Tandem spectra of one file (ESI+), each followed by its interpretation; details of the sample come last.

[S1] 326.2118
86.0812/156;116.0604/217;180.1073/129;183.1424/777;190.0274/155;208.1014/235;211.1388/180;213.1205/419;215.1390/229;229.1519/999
Best ion formula, uncertain: C16H28N3O4+. A better scan would help confirm this. tR 2.2 min.

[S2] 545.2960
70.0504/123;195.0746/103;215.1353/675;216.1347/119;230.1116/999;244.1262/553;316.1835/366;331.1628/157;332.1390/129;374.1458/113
Likely formula C23H40N6O9 ([M+H]+, ion C23H41N6O9+). A better scan would help confirm this. tR 1.9 min.
Possible structures for C23H40N6O9 [M+H]+ (probability): CC(C)C(NC(=O)C1CCCN1C(=O)C(NC(=O)C(CCC(N)=O)NC(=O)C(N)C(C)O)C(C)O)C(=O)O (in silico) (0.11); other (0.89)
Annotated peaks: 216.1347 C9H18N3O3+; 331.1628 C13H23N4O6+; 332.1390 C8H22N5O9+; 374.1458 C16H24NO9+ (C7H17N5 lost)

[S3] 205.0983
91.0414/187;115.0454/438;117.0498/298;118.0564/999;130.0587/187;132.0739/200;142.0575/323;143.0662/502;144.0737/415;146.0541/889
Likely formula C11H12N2O2 ([M+H]+, ion C11H13N2O2+). Some main peaks are unassigned, so the spectrum may be mixed. tR 1.8 min.

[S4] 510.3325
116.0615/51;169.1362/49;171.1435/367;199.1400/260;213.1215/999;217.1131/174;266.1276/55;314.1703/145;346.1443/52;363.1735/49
Tentatively CC(C)C(N)C(=O)NC(C(=O)NC(C(=O)N1CCCC1C(=O)N1CCCC1C(=O)O)C(C)C)C(C)C or a related isomer (C25H43N5O6, [M+H]+). A better scan would help confirm this. tR 2.2 min.
Possible structures for C25H43N5O6 [M+H]+ (probability): CC(C)C(N)C(=O)NC(C(=O)NC(C(=O)N1CCCC1C(=O)N1CCCC1C(=O)O)C(C)C)C(C)C (0.66); other (0.34)
Annotated peaks: 314.1703 C14H24N3O5+ (C11H20N2O lost)

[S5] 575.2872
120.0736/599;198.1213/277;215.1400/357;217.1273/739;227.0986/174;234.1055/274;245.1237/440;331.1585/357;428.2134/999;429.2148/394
Tentatively NC(=O)CCC(NC(=O)C1CCCN1C(=O)C1CCCN1C(=O)C(N)Cc1ccccc1)C(=O)NC(CO)C(=O)O or a related isomer (C27H38N6O8, [M+H]+). Class: Polypeptides. A better scan would help confirm this. tR 2.1 min.
Possible structures for C27H38N6O8 [M+H]+ (probability): NC(=O)CCC(NC(=O)C1CCCN1C(=O)C1CCCN1C(=O)C(N)Cc1ccccc1)C(=O)NC(CO)C(=O)O (0.70); other (0.30)
Annotated peaks: 215.1400 C10H19N2O3+; 217.1273 C8H17N4O3+; 227.0986 C5H15N4O6+; 245.1237 C9H17N4O4+

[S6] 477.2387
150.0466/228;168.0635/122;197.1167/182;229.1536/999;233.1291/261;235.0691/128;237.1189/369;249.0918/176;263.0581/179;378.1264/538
Likely formula C20H36N4O7S ([M+H]+, ion C20H37N4O7S+). A better scan would help confirm this. tR 2.1 min.
Possible structures for C20H36N4O7S [M+H]+ (probability): CCC(C)C(NC(=O)C1CCCN1C(=O)C(CCS(C)=O)NC(=O)C(N)C(C)O)C(=O)O (in silico) (0.07); CC(C)CC(NC(=O)C1CCCN1C(=O)C(CCS(C)=O)NC(=O)C(N)C(C)O)C(=O)O (in silico) (0.03); other (0.90)
Annotated peaks: 197.1167 C11H17O3+; 229.1536 C11H21N2O3+; 263.0581 C10H15O6S+

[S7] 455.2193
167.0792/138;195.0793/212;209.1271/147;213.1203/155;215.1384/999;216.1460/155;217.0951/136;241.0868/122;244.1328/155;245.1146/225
Likely formula C20H30N4O8 ([M+H]+, ion C20H31N4O8+). A better scan would help confirm this. tR 2.1 min.
Possible structures for C20H30N4O8 [M+H]+ (probability): CC(C)C(NC(=O)C1CCCN1C(=O)C(CCC(=O)O)NC(=O)C1CCC(=O)N1)C(=O)O (in silico) (0.16); other (0.84)
Annotated peaks: 195.0793 C14H11O+; 209.1271 C11H17N2O2+; 213.1203 C5H17N4O5+; 215.1384 C10H19N2O3+; 241.0868 C15H13O3+; 244.1328 C15H18NO2+

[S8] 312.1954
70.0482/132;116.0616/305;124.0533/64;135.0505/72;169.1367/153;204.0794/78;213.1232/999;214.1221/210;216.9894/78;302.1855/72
Tentatively Val-pro-pro, CC(C)C(N)C(=O)N1CCCC1C(=O)N1CCCC1C(=O)O or a related isomer (C15H25N3O4, [M+H]+). A better scan would help confirm this. tR 1.9 min.
Possible structures for C15H25N3O4 [M+H]+ (probability): Val-pro-pro, CC(C)C(N)C(=O)N1CCCC1C(=O)N1CCCC1C(=O)O (0.35); CCCC(N)C(=O)N1CCCC1C(=O)N1CCCC1C(=O)O (in silico) (0.05); other (0.60)
Annotated peaks: 213.1232 C10H17N2O3+ (C5H9NO lost); 214.1221 C14H16NO+ (CH10N2O3 lost)

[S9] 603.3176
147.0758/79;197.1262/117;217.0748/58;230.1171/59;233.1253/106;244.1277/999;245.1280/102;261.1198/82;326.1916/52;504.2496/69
Tentatively CC(C)C(N)C(=O)N1CCCC1C(=O)NC(Cc1ccc(O)cc1)C(=O)N1CCCC1C(=O)NC(CCC(N)=O)C(=O)O or a related isomer (C29H42N6O8, [M+H]+). A better scan would help confirm this. tR 2.1 min.
Possible structures for C29H42N6O8 [M+H]+ (probability): CC(C)C(N)C(=O)N1CCCC1C(=O)NC(Cc1ccc(O)cc1)C(=O)N1CCCC1C(=O)NC(CCC(N)=O)C(=O)O (0.58); other (0.42)
Annotated peaks: 147.0758 C5H11N2O3+; 217.0748 C15H9N2+; 230.1171 C14H16NO2+; 233.1253 C8H17N4O4+; 245.1280 C14H17N2O2+; 261.1198 C9H17N4O5+; 504.2496 C24H34N5O7+ (C5H9NO lost)

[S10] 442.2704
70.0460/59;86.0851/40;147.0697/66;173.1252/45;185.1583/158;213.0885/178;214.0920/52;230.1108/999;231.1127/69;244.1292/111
Likely formula C20H35N5O6 ([M+H]+, ion C20H36N5O6+). A better scan would help confirm this. tR 1.8 min.
Annotated peaks: 244.1292 C10H18N3O4+ (C10H18N2O2 lost)

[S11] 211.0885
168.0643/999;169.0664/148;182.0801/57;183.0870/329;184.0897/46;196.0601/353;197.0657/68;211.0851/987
Best ion formula, uncertain: C13H11N2O+. A better scan would help confirm this. Some main peaks are unassigned, so the spectrum may be mixed. tR 1.9 min.

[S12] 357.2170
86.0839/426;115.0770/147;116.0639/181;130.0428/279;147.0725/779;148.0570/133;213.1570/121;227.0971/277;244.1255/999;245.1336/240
The ion is C16H29N4O5+. A better scan would help confirm this. Some main peaks are unassigned, so the spectrum may be mixed. tR 1.7 min.

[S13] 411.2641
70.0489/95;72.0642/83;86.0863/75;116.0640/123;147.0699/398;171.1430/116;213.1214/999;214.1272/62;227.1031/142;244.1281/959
Tentatively CC(C)C(N)C(=O)NC(C(=O)N1CCCC1C(=O)N1CCCC1C(=O)O)C(C)C or a related isomer (C20H34N4O5, [M+H]+). A better scan would help confirm this. tR 2.0 min.
Possible structures for C20H34N4O5 [M+H]+ (probability): CC(C)C(N)C(=O)NC(C(=O)N1CCCC1C(=O)N1CCCC1C(=O)O)C(C)C (0.59); other (0.41)
Annotated peaks: 227.1031 C10H15N2O4+ (C10H20N2O lost); 244.1281 C10H18N3O4+ (C10H17NO lost)

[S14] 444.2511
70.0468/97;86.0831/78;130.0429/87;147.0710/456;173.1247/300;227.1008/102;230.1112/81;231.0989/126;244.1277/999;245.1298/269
Best ion formula, uncertain: C19H34N5O7+. A better scan would help confirm this. tR 2.0 min.

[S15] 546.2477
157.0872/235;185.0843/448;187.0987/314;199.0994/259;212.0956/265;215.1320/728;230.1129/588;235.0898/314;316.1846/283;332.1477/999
Likely formula C22H35N5O11 ([M+H]+, ion C22H36N5O11+). A better scan would help confirm this. tR 1.8 min.
Annotated peaks: 157.0872 C8H13O3+; 187.0987 C10H11N4+; 230.1129 C9H16N3O4+; 235.0898 C8H15N2O6+

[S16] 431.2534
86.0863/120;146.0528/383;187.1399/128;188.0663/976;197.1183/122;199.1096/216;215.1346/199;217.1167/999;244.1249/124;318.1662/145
Best ion formula, uncertain: C24H35N2O5+. A better scan would help confirm this. tR 1.7 min.
Annotated peaks: 197.1183 C11H17O3+; 217.1167 C9H17N2O4+; 318.1662 C18H24NO4+ (C6H11NO lost)

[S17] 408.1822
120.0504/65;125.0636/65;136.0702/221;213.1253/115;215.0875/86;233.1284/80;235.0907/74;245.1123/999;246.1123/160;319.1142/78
Tentatively Tyr-Pro-Glu, NC(Cc1ccc(O)cc1)C(=O)N1CCCC1C(=O)NC(CCC(=O)O)C(=O)O or a related isomer (C19H25N3O7, [M+H]+). A better scan would help confirm this. tR 1.9 min.
Possible structures for C19H25N3O7 [M+H]+ (probability): Tyr-Pro-Glu, NC(Cc1ccc(O)cc1)C(=O)N1CCCC1C(=O)NC(CCC(=O)O)C(=O)O (0.54); other (0.46)
Annotated peaks: 136.0702 C3H10N3O3+; 233.1284 C13H17N2O2+ (C6H9NO5 lost); 235.0907 C8H15N2O6+ (C11H11NO lost); 245.1123 C10H17N2O5+ (C9H9NO2 lost); 246.1123 C14H16NO3+ (C5H10N2O4 lost); 319.1142 C17H19O6+ (C2H7N3O lost)

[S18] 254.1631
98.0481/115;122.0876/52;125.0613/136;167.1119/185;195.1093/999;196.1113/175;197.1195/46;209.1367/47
Best ion formula, uncertain: C11H20N5O2+. A better scan would help confirm this. tR 0.7 min.
Possible structures for C11H19N5O2 [M+H]+ (probability): Verpacamide A, NC(N)=NCCCC1NC(=O)C2CCCN2C1=O (0.24); other (0.76)
Annotated peaks: 125.0613 C7H9O2+ (C4H11N5 lost)

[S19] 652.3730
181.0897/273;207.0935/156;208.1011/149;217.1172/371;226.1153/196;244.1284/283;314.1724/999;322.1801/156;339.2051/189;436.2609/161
Likely formula C30H49N7O9 ([M+H]+, ion C30H50N7O9+). A better scan would help confirm this. tR 2.2 min.
Possible structures for C30H49N7O9 [M+H]+ (probability): CC(C)CC(NC(=O)C1CCCN1C(=O)C(N)CCC(N)=O)C(=O)N1CCCC1C(=O)N1CCCC1C(=O)NC(C(=O)O)C(C)O (in silico) (0.11); other (0.89)
Annotated peaks: 207.0935 C14H11N2+; 226.1153 C5H16N5O5+

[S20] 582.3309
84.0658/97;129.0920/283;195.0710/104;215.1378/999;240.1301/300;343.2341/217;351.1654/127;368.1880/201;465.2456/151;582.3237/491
Likely formula C26H43N7O8 ([M+H]+, ion C26H44N7O8+). Class: Polypeptides. A better scan would help confirm this. tR 1.8 min.
Possible structures for C26H43N7O8 [M+H]+ (probability): CC(C)C(NC(=O)C1CCCN1C(=O)C(CCCCN)NC(=O)C(CCC(N)=O)NC(=O)C1CCC(=O)N1)C(=O)O (in silico) (0.14); other (0.86)
Annotated peaks: 129.0920 C7H13O2+; 215.1378 C10H19N2O3+; 240.1301 C6H18N5O5+; 368.1880 C11H26N7O7+; 582.3237 C26H44N7O8+ (precursor)

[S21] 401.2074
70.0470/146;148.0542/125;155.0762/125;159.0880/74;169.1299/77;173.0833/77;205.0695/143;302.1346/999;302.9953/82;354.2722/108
Likely formula C17H28N4O7 ([M+H]+, ion C17H29N4O7+). Class: Polypeptides. A better scan would help confirm this. tR 1.4 min.
Possible structures for C17H28N4O7 [M+H]+ (probability): CC(C)C(N)C(=O)N1CCCC1C(=O)NCC(=O)NC(CCC(=O)O)C(=O)O (in silico) (0.16); other (0.84)
Annotated peaks: 159.0880 C5H11N4O2+; 173.0833 C9H9N4+; 302.1346 C12H20N3O6+ (C5H9NO lost)

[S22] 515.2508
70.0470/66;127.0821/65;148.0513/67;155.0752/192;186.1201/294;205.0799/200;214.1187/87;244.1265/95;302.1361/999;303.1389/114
Likely formula C21H34N6O9 ([M+H]+, ion C21H35N6O9+). A better scan would help confirm this. tR 1.8 min.
Possible structures for C21H34N6O9 [M+H]+ (probability): CC(C)C(NC(=O)C(N)CC(N)=O)C(=O)N1CCCC1C(=O)NCC(=O)NC(CCC(=O)O)C(=O)O (in silico) (0.10); other (0.90)
Annotated peaks: 148.0513 C7H6N3O+; 214.1187 C9H16N3O3+

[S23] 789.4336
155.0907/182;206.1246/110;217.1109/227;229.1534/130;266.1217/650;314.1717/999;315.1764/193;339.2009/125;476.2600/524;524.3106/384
Best ion formula, uncertain: C36H57N10O10+. A better scan would help confirm this. tR 2.1 min.
Annotated peaks: 206.1246 C6H16N5O3+

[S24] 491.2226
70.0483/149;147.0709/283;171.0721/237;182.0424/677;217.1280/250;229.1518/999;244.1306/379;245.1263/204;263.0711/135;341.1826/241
Likely formula C20H34N4O8S ([M+H]+, ion C20H35N4O8S+). Class: Polypeptides. A better scan would help confirm this. tR 2.0 min.
Annotated peaks: 147.0709 C4H11N4S+

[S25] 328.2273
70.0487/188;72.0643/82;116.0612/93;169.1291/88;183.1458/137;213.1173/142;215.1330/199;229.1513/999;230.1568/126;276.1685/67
Best ion formula, uncertain: C16H30N3O4+. A better scan would help confirm this. Some main peaks are unassigned, so the spectrum may be mixed. tR 2.2 min.

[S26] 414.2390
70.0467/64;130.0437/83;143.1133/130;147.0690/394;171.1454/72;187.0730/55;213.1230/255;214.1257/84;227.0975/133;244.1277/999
Likely formula C18H31N5O6 ([M+H]+, ion C18H32N5O6+). A better scan would help confirm this. tR 1.9 min.
Annotated peaks: 187.0730 C7H11N2O4+; 213.1230 C10H17N2O3+; 227.0975 C5H15N4O6+ (C13H17N lost)

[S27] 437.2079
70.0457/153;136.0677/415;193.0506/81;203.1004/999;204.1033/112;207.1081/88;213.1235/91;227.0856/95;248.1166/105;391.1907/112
Likely formula C20H28N4O7 ([M+H]+, ion C20H29N4O7+). Class: Polypeptides. A better scan would help confirm this. tR 1.8 min.
Possible structures for C20H28N4O7 [M+H]+ (probability): CC(NC(=O)C(N)Cc1ccc(O)cc1)C(=O)N1CCCC1C(=O)NC(CO)C(=O)O (in silico) (0.08); CC(N)C(=O)NC(Cc1ccc(O)cc1)C(=O)N1CCCC1C(=O)NC(CO)C(=O)O (in silico) (0.05); other (0.87)
Annotated peaks: 203.1004 C8H15N2O4+; 207.1081 C6H15N4O4+; 213.1235 C10H17N2O3+

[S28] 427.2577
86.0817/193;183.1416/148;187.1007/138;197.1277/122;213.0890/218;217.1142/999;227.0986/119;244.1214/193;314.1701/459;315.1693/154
Likely formula C20H34N4O6 ([M+H]+, ion C20H35N4O6+). Class: Polypeptides. A better scan would help confirm this. tR 2.0 min.
Possible structures for C20H34N4O6 [M+H]+ (probability): CCC(C)C(N)C(=O)N1CCCC1C(=O)N1CCCC1C(=O)NC(C(=O)O)C(C)O (in silico) (0.10); CC(C)CC(N)C(=O)N1CCCC1C(=O)N1CCCC1C(=O)NC(C(=O)O)C(C)O (in silico) (0.05); other (0.85)
Annotated peaks: 197.1277 C10H17N2O2+; 227.0986 C5H15N4O6+; 314.1701 C14H24N3O5+ (C6H11NO lost)

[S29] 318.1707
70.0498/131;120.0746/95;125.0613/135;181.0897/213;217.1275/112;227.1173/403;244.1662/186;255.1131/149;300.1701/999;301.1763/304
Best ion formula, uncertain: C18H24NO4+. A better scan would help confirm this. Some main peaks are unassigned, so the spectrum may be mixed. tR 2.1 min.

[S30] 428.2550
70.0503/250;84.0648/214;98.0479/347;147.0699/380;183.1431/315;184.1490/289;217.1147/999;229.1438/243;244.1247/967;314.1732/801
Likely formula C19H33N5O6 ([M+H]+, ion C19H34N5O6+). Class: Polypeptides. A better scan would help confirm this. tR 1.9 min.
Possible structures for C19H33N5O6 [M+H]+ (probability): CCC(C)C(NC(=O)C(C)N)C(=O)N1CCCC1C(=O)NC(CCC(N)=O)C(=O)O (in silico) (0.11); CC(C)CC(NC(=O)C(C)N)C(=O)N1CCCC1C(=O)NC(CCC(N)=O)C(=O)O (in silico) (0.07); other (0.82)
Annotated peaks: 244.1247 C5H18N5O6+ (C14H16 lost); 314.1732 C14H24N3O5+ (C5H10N2O lost)

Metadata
Source: Pseudomonas aeruginosa
Instrument: microTOF LC
Extract: ethyl acetate/methanol
Strain: PA14
Genotype: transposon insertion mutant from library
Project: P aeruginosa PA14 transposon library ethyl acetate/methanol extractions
Tags: proteomics
